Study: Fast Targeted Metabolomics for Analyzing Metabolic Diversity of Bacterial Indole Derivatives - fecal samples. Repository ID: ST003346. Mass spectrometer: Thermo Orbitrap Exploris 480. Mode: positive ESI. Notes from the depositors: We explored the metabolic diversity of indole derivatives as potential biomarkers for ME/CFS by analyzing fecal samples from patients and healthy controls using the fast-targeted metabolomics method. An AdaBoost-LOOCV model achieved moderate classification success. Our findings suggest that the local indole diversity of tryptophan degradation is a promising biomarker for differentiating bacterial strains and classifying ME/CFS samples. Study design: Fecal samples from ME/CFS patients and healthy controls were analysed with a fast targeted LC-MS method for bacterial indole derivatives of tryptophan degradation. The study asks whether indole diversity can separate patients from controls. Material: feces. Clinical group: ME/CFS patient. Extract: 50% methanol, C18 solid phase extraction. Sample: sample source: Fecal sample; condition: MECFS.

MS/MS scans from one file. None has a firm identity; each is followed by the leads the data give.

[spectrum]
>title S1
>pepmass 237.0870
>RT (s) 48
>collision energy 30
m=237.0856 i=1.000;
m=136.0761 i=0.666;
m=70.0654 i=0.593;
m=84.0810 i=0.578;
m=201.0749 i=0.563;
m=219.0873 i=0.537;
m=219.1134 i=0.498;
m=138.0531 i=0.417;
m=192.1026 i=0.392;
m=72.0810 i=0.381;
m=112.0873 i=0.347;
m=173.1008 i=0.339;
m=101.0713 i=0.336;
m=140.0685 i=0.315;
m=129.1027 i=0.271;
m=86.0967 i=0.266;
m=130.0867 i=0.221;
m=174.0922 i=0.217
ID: Ion formula probably C11H13N2O4+. A better scan would help confirm this.

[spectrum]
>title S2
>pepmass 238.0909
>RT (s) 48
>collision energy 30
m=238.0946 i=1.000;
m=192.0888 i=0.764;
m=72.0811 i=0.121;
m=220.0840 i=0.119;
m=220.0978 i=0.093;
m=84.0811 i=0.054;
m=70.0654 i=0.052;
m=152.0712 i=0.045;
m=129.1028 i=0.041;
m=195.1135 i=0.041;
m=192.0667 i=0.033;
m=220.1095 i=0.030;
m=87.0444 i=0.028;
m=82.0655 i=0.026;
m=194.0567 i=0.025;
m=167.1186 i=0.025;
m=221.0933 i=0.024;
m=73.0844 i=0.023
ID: Ion formula probably C11H13N2O4+. What was isolated is the M+1 isotope of that ion.

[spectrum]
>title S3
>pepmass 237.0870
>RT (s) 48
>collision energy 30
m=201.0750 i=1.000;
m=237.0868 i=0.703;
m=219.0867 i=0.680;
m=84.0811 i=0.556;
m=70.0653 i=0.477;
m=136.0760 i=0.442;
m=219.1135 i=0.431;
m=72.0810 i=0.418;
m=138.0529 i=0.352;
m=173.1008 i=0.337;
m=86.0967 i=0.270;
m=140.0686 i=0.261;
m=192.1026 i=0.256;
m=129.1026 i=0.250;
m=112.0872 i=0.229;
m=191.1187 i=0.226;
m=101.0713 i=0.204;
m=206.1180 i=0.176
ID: Ion formula probably C11H13N2O4+. A better scan would help confirm this.

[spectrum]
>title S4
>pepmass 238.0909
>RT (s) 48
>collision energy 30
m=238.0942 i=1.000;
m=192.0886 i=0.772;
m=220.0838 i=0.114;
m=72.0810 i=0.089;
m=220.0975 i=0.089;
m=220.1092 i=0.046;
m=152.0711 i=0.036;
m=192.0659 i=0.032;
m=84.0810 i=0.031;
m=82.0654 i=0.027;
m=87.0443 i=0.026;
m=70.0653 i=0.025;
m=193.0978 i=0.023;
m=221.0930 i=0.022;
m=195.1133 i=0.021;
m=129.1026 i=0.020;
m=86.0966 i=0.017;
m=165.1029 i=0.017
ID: Ion formula probably C11H13N2O4+. What was isolated is the M+1 isotope of that ion.

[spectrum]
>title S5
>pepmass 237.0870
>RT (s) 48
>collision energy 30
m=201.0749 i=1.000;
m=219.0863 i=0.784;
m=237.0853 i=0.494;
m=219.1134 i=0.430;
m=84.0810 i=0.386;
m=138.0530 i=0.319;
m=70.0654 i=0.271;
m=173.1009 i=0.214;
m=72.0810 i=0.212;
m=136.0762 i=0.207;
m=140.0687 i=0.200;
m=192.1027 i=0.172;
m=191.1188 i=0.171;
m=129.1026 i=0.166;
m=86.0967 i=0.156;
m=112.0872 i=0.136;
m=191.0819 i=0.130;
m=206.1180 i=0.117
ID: Ion formula probably C11H13N2O4+. A better scan would help confirm this.

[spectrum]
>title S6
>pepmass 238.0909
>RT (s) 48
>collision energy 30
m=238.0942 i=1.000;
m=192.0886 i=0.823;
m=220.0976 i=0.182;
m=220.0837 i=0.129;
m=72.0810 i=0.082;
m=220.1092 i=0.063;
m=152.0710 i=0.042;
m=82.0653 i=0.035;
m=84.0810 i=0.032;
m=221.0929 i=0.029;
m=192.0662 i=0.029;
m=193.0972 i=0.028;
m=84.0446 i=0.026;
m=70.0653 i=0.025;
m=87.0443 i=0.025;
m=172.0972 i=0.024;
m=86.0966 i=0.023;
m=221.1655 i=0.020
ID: Ion formula probably C11H13N2O4+. What was isolated is the M+1 isotope of that ion.

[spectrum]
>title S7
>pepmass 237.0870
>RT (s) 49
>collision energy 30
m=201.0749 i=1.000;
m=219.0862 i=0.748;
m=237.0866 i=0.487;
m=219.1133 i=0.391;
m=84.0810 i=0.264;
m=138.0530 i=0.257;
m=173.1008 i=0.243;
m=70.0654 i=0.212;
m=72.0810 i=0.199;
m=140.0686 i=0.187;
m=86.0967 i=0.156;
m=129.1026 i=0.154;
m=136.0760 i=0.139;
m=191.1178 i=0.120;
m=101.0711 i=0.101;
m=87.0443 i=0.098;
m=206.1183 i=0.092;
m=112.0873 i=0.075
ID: Ion formula probably C11H13N2O4+. A better scan would help confirm this.

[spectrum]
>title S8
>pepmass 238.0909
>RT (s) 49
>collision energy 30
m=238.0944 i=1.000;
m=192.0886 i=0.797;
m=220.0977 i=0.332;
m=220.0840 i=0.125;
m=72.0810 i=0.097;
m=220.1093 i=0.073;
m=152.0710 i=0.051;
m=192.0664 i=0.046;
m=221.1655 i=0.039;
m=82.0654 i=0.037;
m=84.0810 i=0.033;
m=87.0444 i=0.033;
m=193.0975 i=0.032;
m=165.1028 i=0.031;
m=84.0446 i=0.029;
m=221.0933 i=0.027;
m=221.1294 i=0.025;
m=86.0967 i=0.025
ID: Ion formula probably C11H13N2O4+. What was isolated is the M+1 isotope of that ion.

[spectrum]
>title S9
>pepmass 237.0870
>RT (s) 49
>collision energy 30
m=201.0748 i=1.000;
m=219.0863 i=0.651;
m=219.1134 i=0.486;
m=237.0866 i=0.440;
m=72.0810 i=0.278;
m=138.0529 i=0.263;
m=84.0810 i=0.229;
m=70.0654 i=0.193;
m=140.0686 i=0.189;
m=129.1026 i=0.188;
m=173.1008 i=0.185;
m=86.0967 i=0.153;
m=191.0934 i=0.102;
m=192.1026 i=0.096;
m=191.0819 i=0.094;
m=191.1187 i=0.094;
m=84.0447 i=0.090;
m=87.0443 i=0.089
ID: Ion formula probably C11H13N2O4+. A better scan would help confirm this.

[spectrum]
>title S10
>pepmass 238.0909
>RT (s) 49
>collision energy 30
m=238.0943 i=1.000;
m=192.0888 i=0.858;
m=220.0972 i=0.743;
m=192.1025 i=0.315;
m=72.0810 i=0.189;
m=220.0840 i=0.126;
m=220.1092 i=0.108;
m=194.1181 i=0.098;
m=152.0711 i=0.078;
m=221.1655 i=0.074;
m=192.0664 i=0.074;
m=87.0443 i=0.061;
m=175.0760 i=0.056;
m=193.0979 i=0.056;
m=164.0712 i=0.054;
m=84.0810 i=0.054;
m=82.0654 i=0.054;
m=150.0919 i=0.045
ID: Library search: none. No formula scored well. Low-mass fragments fit 152.0711 C8H10NO2+, 150.0919 C9H12NO+, 87.0443 C4H7O2+, 84.0810 C5H10N+, 82.0654 C5H8N+, 72.0810 C4H10N+.

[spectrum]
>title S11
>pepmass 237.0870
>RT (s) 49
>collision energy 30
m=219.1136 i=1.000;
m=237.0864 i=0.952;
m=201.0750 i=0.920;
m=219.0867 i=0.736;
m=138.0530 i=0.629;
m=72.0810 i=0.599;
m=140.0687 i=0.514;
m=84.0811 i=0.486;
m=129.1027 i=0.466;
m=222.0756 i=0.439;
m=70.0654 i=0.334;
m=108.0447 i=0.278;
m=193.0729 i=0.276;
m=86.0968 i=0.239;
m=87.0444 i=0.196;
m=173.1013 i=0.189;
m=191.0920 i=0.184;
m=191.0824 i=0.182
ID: Ion formula probably C11H13N2O4+. A better scan would help confirm this.

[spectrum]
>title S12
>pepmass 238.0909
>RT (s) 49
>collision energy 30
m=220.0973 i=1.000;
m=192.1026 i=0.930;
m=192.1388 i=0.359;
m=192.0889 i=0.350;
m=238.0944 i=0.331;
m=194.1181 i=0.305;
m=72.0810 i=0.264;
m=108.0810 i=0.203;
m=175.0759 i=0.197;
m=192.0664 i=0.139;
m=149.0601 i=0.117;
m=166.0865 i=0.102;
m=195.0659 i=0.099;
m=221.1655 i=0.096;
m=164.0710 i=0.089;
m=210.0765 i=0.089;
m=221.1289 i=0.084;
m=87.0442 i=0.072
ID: Ion formula probably C11H13N2O4+. What was isolated is the M+1 isotope of that ion.

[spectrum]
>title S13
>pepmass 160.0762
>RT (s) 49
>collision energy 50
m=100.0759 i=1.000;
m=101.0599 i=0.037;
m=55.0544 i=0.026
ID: Ion formula C10H10NO+; adduct and structure open.

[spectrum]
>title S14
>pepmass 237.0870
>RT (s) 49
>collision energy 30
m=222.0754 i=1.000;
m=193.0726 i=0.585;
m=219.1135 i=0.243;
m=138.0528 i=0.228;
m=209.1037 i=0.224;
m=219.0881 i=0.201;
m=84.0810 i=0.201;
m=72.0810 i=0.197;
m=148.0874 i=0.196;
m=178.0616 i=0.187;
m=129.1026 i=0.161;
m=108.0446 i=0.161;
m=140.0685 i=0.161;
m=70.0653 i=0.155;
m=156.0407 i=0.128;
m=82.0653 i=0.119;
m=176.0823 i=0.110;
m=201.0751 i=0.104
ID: Ion formula probably C11H13N2O4+. A better scan would help confirm this.

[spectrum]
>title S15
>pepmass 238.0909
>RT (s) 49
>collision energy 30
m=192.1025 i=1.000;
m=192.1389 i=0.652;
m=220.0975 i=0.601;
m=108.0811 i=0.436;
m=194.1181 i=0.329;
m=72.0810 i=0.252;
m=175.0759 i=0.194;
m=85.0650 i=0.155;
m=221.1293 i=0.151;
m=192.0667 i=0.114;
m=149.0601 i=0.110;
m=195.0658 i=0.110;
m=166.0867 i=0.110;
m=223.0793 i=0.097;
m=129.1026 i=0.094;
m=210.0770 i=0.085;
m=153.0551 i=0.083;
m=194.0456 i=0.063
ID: Ion formula probably C11H13N2O4+. What was isolated is the M+1 isotope of that ion.

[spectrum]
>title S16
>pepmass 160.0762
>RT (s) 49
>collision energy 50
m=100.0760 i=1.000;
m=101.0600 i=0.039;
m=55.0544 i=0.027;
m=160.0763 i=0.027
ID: Ion formula C10H10NO+; adduct and structure open.

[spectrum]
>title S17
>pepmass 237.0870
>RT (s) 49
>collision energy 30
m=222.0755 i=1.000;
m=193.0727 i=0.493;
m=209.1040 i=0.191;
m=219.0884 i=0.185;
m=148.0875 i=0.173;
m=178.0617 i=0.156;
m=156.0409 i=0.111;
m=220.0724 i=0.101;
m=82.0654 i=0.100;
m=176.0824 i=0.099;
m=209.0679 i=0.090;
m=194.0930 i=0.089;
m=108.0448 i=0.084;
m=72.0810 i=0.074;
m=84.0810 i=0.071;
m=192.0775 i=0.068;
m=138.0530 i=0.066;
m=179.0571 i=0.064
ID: Ion formula probably C11H13N2O4+. A better scan would help confirm this.

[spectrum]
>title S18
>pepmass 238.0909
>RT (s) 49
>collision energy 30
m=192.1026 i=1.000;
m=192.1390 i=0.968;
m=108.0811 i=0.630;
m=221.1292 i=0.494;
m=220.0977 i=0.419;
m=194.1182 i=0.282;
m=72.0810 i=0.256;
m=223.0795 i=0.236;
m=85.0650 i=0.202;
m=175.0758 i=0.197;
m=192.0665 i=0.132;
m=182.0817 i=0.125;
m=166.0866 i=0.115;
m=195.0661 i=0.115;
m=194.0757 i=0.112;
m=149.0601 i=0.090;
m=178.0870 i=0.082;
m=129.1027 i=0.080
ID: Ion formula probably C11H13N2O4+. What was isolated is the M+1 isotope of that ion.

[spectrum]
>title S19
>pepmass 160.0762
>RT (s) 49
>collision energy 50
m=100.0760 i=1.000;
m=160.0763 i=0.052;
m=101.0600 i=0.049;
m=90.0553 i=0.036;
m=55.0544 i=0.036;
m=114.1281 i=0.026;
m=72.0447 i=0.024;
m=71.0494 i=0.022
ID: Ion formula C10H10NO+; adduct and structure open.

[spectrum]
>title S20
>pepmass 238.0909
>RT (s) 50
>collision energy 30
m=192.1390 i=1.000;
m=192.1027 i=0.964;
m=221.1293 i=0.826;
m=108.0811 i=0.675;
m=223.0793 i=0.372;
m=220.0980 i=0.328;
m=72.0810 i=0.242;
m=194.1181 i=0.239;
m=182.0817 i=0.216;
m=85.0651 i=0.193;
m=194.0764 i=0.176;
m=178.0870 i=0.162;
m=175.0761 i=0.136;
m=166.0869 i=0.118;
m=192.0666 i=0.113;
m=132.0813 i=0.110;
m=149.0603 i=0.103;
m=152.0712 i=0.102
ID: Ion formula probably C11H13N2O4+. What was isolated is the M+1 isotope of that ion.

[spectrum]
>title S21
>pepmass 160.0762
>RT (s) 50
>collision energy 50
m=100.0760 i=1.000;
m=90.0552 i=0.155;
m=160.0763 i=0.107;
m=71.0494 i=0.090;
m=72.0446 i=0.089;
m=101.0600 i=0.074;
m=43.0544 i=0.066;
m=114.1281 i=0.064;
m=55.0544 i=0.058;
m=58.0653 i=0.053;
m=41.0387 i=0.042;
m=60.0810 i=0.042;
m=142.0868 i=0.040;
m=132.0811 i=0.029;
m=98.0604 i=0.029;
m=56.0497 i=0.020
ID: Ion formula C10H10NO+; adduct and structure open. A better scan would help confirm this.

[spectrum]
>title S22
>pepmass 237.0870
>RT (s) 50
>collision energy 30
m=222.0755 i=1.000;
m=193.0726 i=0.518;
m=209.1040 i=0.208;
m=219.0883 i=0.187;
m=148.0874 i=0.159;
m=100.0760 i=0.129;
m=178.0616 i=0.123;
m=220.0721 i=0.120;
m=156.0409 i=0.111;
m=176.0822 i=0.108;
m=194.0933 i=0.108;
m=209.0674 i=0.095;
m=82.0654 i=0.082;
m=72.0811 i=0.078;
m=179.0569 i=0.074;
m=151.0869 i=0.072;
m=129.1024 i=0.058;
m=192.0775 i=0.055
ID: Ion formula probably C11H13N2O4+. A better scan would help confirm this.

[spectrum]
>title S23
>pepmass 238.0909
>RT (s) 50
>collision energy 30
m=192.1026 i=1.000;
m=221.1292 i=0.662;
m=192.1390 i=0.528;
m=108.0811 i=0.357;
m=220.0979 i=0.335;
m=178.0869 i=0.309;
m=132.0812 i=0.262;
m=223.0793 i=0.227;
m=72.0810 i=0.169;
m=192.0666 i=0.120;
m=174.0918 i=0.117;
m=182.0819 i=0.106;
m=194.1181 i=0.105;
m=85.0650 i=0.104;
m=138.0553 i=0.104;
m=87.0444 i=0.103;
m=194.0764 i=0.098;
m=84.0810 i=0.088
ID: Ion formula probably C11H13N2O4+. What was isolated is the M+1 isotope of that ion.

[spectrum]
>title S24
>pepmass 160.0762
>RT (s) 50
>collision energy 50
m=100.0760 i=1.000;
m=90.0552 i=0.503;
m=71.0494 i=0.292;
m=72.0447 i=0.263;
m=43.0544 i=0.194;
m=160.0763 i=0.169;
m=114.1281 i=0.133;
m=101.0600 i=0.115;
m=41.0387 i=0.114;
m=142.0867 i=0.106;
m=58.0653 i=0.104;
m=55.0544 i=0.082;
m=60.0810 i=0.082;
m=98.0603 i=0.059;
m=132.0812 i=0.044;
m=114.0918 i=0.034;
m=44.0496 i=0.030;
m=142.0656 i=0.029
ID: Ion formula C10H10NO+; adduct and structure open. A better scan would help confirm this.

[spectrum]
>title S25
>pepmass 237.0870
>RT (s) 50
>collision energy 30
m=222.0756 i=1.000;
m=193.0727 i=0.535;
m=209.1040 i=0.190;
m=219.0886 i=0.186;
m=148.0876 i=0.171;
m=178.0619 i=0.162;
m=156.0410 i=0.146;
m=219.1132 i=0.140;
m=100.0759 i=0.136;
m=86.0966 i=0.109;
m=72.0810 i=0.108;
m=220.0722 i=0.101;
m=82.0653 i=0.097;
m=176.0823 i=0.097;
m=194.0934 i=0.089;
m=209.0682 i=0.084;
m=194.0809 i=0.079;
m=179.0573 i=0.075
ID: Ion formula probably C11H13N2O4+. A better scan would help confirm this.
